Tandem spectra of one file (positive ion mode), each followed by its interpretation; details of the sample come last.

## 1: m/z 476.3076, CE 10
ms2 = {122.089: 6.1, 124.088: 5.2, 168.979: 5.9, 216.007: 5.0, 303.815: 5.8, 340.995: 7.9, 360.754: 5.5, 369.278: 5.9, 459.281: (85.5, "C20H43O11+"), 476.307: (100.0, "precursor")}
Call: Likely decaethylene glycol, OCCOCCOCCOCCOCCOCCOCCOCCOCCOCCO (C20H42O11, [M+NH4]+). Class: Organooxygen compounds. A better scan would help confirm this.
Candidates for C20H42O11 [M+NH4]+, with the chance of each: decaethylene glycol, OCCOCCOCCOCCOCCOCCOCCOCCOCCOCCO: 0.78 | other: 0.22

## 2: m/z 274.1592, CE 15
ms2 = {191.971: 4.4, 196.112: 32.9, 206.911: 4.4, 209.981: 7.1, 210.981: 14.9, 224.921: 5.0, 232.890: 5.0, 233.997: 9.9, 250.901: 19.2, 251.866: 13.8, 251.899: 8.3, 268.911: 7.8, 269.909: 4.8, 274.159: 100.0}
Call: Mass differences fit C6H6 to 196.112.

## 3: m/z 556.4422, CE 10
ms2 = {133.086: 2.2, 371.227: (59.9, "C16H35O9+"), 539.415: (6.9, "C28H59O9+"), 556.442: (100.0, "precursor")}
Call: [M+NH4]+ of C28H58O9; probably Octaethylene glycol monododecyl ether, CCCCCCCCCCCCOCCOCCOCCOCCOCCOCCOCCOCCO or a near isomer. Class: Organooxygen compounds.
Candidates for C28H58O9 [M+NH4]+, with the chance of each: Octaethylene glycol monododecyl ether, CCCCCCCCCCCCOCCOCCOCCOCCOCCOCCOCCOCCO: 0.70 | other: 0.30

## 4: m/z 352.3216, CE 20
ms2 = {81.070: (8.4, "C6H9+"), 91.058: 6.3, 93.037: 10.8, 95.086: (13.7, "C7H11+"), 97.101: (6.5, "C7H13+"), 109.101: (14.2, "C8H13+"), 114.066: 33.7, 121.101: (11.3, "C9H13+"), 135.117: (9.1, "C10H15+"), 299.274: (7.9, "C22H35+"), 317.284: (33.2, "C22H37O+"), 329.324: 20.7, 335.295: (100.0, "C22H39O2+"), 352.321: (15.0, "precursor")}
Call: Tentatively the lipid FA 22:3 (C22H38O2, [M+NH4]+).

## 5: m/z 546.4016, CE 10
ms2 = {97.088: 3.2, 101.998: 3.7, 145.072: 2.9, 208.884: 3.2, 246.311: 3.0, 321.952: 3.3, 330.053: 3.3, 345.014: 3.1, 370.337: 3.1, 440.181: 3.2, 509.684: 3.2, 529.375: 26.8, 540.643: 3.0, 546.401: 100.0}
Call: The ion is C29H56NO8+. A better scan would help confirm this.

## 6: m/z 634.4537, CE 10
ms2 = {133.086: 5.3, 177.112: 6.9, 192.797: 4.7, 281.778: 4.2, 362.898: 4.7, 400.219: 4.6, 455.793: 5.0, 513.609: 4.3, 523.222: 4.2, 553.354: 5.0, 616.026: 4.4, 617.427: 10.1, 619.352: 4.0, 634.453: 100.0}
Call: Tentative composition C33H64NO10+. This spectrum alone may not be enough to confirm it.

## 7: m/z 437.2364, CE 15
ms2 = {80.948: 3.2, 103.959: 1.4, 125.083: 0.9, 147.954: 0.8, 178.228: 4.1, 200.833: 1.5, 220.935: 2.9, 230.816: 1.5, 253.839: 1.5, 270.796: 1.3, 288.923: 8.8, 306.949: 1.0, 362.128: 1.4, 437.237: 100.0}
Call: Tentative composition C18H38NaO10+. This ion alone may not settle the call.

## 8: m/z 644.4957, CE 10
ms2 = {133.086: (3.8, "C6H13O3+"), 173.078: 3.9, 200.098: 2.3, 216.074: 2.8, 235.170: 2.2, 343.660: 2.2, 344.679: 2.3, 351.135: 2.3, 359.313: 2.2, 459.280: (56.3, "C20H43O11+"), 463.364: 2.4, 572.577: 2.3, 627.466: 2.9, 644.495: (100.0, "precursor")}
Call: Likely formula C32H66O11 ([M+NH4]+, ion C32H70NO11+). Class: Organooxygen compounds. A better scan would help confirm this.
Candidates for C32H66O11 [M+NH4]+, with the chance of each: CCCCCCCCCCCCOCCOCCOCCOCCOCCOCCOCCOCCOCCOCCO: 0.28 | other: 0.72

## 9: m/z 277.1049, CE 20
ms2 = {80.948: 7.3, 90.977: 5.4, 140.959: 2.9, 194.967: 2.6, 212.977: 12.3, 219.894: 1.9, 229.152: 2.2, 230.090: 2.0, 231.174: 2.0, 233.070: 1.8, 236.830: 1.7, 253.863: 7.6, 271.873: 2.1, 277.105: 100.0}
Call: Likely inorganic or metal-containing ion. A better scan would help confirm this.

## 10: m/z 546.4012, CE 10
ms2 = {127.088: 1.5, 164.956: 2.8, 180.100: 2.2, 192.200: 2.2, 322.742: 2.1, 343.889: 2.2, 369.754: 2.3, 400.083: 2.1, 474.302: 2.1, 529.374: (21.0, "C29H53O8+"), 546.401: (100.0, "precursor")}
Call: Likely formula C29H52O8 ([M+NH4]+, ion C29H56NO8+). Class: Benzene and substituted derivatives. A better scan would help confirm this.
Candidates for C29H52O8 [M+NH4]+, with the chance of each: CCCCCCC(C)(C)c1ccc(OCCOCCOCCOCCOCCOCCOCCO)cc1: 0.28 | CCCCCCCCCc1ccc(OCCOCCOCCOCCOCCOCCOCCO)cc1: 0.13 | CCC(C)CCC(CC)c1ccc(OCCOCCOCCOCCOCCOCCOCCO)cc1: 0.04 | CC(C)CCCCCCc1ccc(OCCOCCOCCOCCOCCOCCOCCO)cc1: 0.04 | other: 0.51

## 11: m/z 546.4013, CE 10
ms2 = {97.883: 2.1, 133.086: 2.2, 237.292: 2.0, 264.315: 1.9, 291.233: (2.3, "C19H31O2+"), 293.095: 2.1, 353.383: 2.0, 403.234: (2.8, "C20H35O8+"), 412.650: 2.4, 429.034: 2.0, 430.157: 2.1, 435.487: 2.0, 529.375: (25.8, "C29H53O8+"), 546.401: (100.0, "precursor")}
Call: Likely formula C29H52O8 ([M+NH4]+, ion C29H56NO8+). Class: Benzene and substituted derivatives. A better scan would help confirm this.
Candidates for C29H52O8 [M+NH4]+, with the chance of each: CCCCCCC(C)(C)c1ccc(OCCOCCOCCOCCOCCOCCOCCO)cc1: 0.28 | CCCCCCCCCc1ccc(OCCOCCOCCOCCOCCOCCOCCO)cc1: 0.13 | CCC(C)CCC(CC)c1ccc(OCCOCCOCCOCCOCCOCCOCCO)cc1: 0.04 | CC(C)CCCCCCc1ccc(OCCOCCOCCOCCOCCOCCOCCO)cc1: 0.04 | other: 0.51

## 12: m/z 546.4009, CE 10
ms2 = {82.924: 1.2, 88.906: 1.4, 97.999: 2.1, 124.940: 1.9, 170.024: 2.0, 178.228: 4.1, 219.929: 2.1, 243.822: 2.1, 268.082: 2.0, 321.748: 1.9, 394.744: 1.9, 529.374: (22.6, "C29H53O8+"), 546.401: (100.0, "precursor")}
Call: Likely formula C29H52O8 ([M+NH4]+, ion C29H56NO8+). Class: Benzene and substituted derivatives. A better scan would help confirm this.
Candidates for C29H52O8 [M+NH4]+, with the chance of each: CCCCCCC(C)(C)c1ccc(OCCOCCOCCOCCOCCOCCOCCO)cc1: 0.28 | CCCCCCCCCc1ccc(OCCOCCOCCOCCOCCOCCOCCO)cc1: 0.13 | CCC(C)CCC(CC)c1ccc(OCCOCCOCCOCCOCCOCCOCCO)cc1: 0.04 | CC(C)CCCCCCc1ccc(OCCOCCOCCOCCOCCOCCOCCO)cc1: 0.04 | other: 0.51

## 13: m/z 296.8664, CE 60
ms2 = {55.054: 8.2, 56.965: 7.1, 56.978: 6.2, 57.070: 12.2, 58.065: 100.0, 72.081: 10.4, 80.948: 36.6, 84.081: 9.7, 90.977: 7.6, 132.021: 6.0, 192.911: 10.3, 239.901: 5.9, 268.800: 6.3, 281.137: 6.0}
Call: Likely inorganic or metal-containing ion. A better scan would help confirm this.

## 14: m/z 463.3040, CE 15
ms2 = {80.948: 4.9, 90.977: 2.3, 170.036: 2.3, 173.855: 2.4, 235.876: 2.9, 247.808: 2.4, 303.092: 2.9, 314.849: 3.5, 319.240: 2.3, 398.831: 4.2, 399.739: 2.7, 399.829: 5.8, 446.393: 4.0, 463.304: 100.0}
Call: The ion is C25H44NaO6+. This ion alone may not settle the call.

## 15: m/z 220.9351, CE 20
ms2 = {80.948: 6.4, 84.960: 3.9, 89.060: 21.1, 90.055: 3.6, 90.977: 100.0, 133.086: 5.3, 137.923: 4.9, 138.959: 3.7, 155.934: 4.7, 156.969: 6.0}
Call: Likely inorganic or metal-containing ion. A better scan would help confirm this.

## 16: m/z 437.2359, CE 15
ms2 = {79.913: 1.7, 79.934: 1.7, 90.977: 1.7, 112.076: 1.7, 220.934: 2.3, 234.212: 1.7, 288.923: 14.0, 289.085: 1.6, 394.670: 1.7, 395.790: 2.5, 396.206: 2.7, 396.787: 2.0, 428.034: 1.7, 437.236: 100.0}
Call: Tentative composition C18H38NaO10+. This ion alone may not settle the call.

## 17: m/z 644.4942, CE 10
ms2 = {89.060: (2.7, "C4H9O2+"), 133.085: (2.6, "C6H13O3+"), 162.162: 1.9, 173.078: 3.2, 177.112: (2.7, "C8H17O4+"), 221.975: 2.0, 302.147: 1.9, 325.766: 2.1, 345.080: 2.0, 377.795: 1.9, 459.280: (58.7, "C20H43O11+"), 591.453: 2.0, 627.464: 4.2, 644.493: (100.0, "precursor")}
Call: Likely formula C32H66O11 ([M+NH4]+, ion C32H70NO11+). A better scan would help confirm this.
Candidates for C32H66O11 [M+NH4]+, with the chance of each: CCCCCCCCCCCCOCCOCCOCCOCCOCCOCCOCCOCCOCCOCCO: 0.33 | other: 0.67

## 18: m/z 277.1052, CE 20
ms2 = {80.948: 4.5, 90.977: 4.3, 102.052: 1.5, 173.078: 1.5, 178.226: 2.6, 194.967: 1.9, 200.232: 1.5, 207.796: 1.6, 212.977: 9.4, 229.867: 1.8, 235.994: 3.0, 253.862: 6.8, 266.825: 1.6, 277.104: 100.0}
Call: Likely inorganic or metal-containing ion. A better scan would help confirm this.

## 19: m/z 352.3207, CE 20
ms2 = {80.948: 12.0, 81.070: (8.4, "C6H9+"), 83.086: (6.6, "C6H11+"), 95.086: (14.8, "C7H11+"), 109.101: (12.0, "C8H13+"), 114.066: 34.6, 121.101: (11.9, "C9H13+"), 135.117: (9.7, "C10H15+"), 299.274: (8.3, "C22H35+"), 306.906: 12.1, 317.284: (24.4, "C22H37O+"), 329.323: 13.6, 335.295: (100.0, "C22H39O2+"), 352.321: (13.9, "precursor")}
Call: Tentatively the lipid FA 22:3 (C22H38O2, [M+NH4]+).

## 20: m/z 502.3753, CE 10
ms2 = {82.991: 4.2, 110.885: 3.7, 110.935: 4.1, 111.950: 4.1, 122.994: 3.0, 165.871: 4.0, 178.225: 11.0, 188.893: 3.6, 196.980: 3.5, 285.874: 4.2, 359.208: 8.8, 378.170: 4.3, 485.348: (52.9, "C27H49O7+"), 502.375: (100.0, "precursor")}
Call: Likely formula C27H48O7 ([M+NH4]+, ion C27H52NO7+). A better scan would help confirm this.
Candidates for C27H48O7 [M+NH4]+, with the chance of each: CCCCCCC(C)(C)c1ccc(OCCOCCOCCOCCOCCOCCO)cc1: 0.11 | CCCCCCCCCc1ccc(OCCOCCOCCOCCOCCOCCO)cc1: 0.10 | other: 0.79

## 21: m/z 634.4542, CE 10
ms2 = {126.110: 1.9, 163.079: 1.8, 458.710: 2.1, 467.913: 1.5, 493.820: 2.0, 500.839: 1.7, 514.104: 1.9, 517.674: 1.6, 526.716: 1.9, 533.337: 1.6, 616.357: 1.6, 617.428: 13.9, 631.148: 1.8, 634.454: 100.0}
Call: Mass differences fit NH3 to 617.428.

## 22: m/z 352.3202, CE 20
ms2 = {81.070: (9.0, "C6H9+"), 93.036: 9.2, 95.086: (9.0, "C7H11+"), 109.101: (10.1, "C8H13+"), 114.066: 8.3, 135.117: (8.2, "C10H15+"), 237.926: 5.7, 282.893: 6.7, 299.274: (7.2, "C22H35+"), 306.906: 7.6, 317.284: (31.2, "C22H37O+"), 329.323: 23.0, 335.295: (100.0, "C22H39O2+"), 352.321: (11.4, "precursor")}
Call: Tentatively the lipid FA 22:3 (C22H38O2, [M+NH4]+).

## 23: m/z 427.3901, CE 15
ms2 = {80.948: 6.7, 82.945: 5.7, 115.077: 6.2, 208.008: 5.1, 220.936: 6.4, 288.923: 16.6, 293.876: 3.4, 294.890: 5.2, 324.327: (100.0, "C21H42NO+"), 331.262: 5.2, 331.281: 4.9, 338.038: 5.3, 389.094: 5.6, 427.390: (29.5, "precursor")}
Call: Tentative composition C25H51N2O3+. A better scan would help confirm this.
Candidates for C25H50N2O3 [M+H]+, with the chance of each: carboxymethyl-dimethyl-[3-(octadecanoylamino)propyl]azanium, CCCCCCCCCCCCCCCCCC(=O)NCCC[N+](C)(C)CC(=O)[O-]: 0.28 | CC(C)CCCCCCCCCCCCCCC(=O)NCCC[N+](C)(C)CC(=O)[O-]: 0.04 | other: 0.68

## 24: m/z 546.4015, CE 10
ms2 = {60.967: 1.6, 67.897: 1.3, 85.864: 2.1, 107.860: 1.3, 165.794: 2.1, 208.893: 2.6, 332.718: 2.8, 403.233: (3.8, "C20H35O8+"), 483.140: 2.3, 499.711: 2.4, 529.374: (26.7, "C29H53O8+"), 539.065: 2.4, 546.401: (100.0, "precursor")}
Call: Likely formula C29H52O8 ([M+NH4]+, ion C29H56NO8+). A better scan would help confirm this.
Candidates for C29H52O8 [M+NH4]+, with the chance of each: CCCCCCC(C)(C)c1ccc(OCCOCCOCCOCCOCCOCCOCCO)cc1: 0.28 | CCCCCCCCCc1ccc(OCCOCCOCCOCCOCCOCCOCCO)cc1: 0.13 | CCC(C)CCC(CC)c1ccc(OCCOCCOCCOCCOCCOCCOCCO)cc1: 0.04 | CC(C)CCCCCCc1ccc(OCCOCCOCCOCCOCCOCCOCCO)cc1: 0.04 | other: 0.51

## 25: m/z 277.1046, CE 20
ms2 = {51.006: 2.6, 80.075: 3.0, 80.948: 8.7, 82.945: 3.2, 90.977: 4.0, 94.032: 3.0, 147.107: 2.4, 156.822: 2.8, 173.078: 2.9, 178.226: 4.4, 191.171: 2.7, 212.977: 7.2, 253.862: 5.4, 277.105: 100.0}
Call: Likely inorganic or metal-containing ion. A better scan would help confirm this.

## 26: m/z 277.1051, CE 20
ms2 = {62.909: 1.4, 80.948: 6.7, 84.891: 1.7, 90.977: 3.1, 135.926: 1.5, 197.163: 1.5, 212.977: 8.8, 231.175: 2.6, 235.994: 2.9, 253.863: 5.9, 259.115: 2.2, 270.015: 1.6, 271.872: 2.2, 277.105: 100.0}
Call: Likely inorganic or metal-containing ion. A better scan would help confirm this.

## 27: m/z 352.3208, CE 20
ms2 = {81.070: (9.6, "C6H9+"), 91.058: 6.2, 95.086: (10.3, "C7H11+"), 109.101: (11.0, "C8H13+"), 114.066: 29.4, 121.102: (9.2, "C9H13+"), 135.117: (8.0, "C10H15+"), 178.227: 17.3, 289.132: 10.6, 299.275: (10.0, "C22H35+"), 317.285: (32.9, "C22H37O+"), 329.324: 18.8, 335.295: (100.0, "C22H39O2+"), 352.322: (20.0, "precursor")}
Call: Tentatively the lipid FA 22:3 (C22H38O2, [M+NH4]+).

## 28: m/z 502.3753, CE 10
ms2 = {140.891: 3.7, 178.228: 6.7, 200.875: 3.5, 224.886: 2.0, 285.982: 3.5, 288.922: 4.4, 359.207: (7.4, "C18H31O7+"), 361.444: 3.3, 366.121: 4.1, 448.711: 3.7, 485.348: (54.7, "C27H49O7+"), 502.374: (100.0, "precursor")}
Call: Likely formula C27H48O7 ([M+NH4]+, ion C27H52NO7+). A better scan would help confirm this.
Candidates for C27H48O7 [M+NH4]+, with the chance of each: CCCCCCC(C)(C)c1ccc(OCCOCCOCCOCCOCCOCCO)cc1: 0.11 | CCCCCCCCCc1ccc(OCCOCCOCCOCCOCCOCCO)cc1: 0.10 | other: 0.79

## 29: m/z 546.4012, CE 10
ms2 = {110.883: 2.0, 148.828: 2.3, 156.138: (2.0, "C9H18NO+"), 177.846: 2.0, 227.907: 2.0, 287.057: 1.9, 354.835: 2.0, 393.093: 2.1, 403.233: (2.7, "C20H35O8+"), 403.328: 2.0, 444.218: 2.0, 482.692: 2.1, 529.374: (30.4, "C29H53O8+"), 546.401: (100.0, "precursor")}
Call: Likely formula C29H52O8 ([M+NH4]+, ion C29H56NO8+). Class: Benzene and substituted derivatives. A better scan would help confirm this.
Candidates for C29H52O8 [M+NH4]+, with the chance of each: CCCCCCC(C)(C)c1ccc(OCCOCCOCCOCCOCCOCCOCCO)cc1: 0.28 | CCCCCCCCCc1ccc(OCCOCCOCCOCCOCCOCCOCCO)cc1: 0.13 | CCC(C)CCC(CC)c1ccc(OCCOCCOCCOCCOCCOCCOCCO)cc1: 0.04 | CC(C)CCCCCCc1ccc(OCCOCCOCCOCCOCCOCCOCCO)cc1: 0.04 | other: 0.51

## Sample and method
Study organism: Homo sapiens
Study: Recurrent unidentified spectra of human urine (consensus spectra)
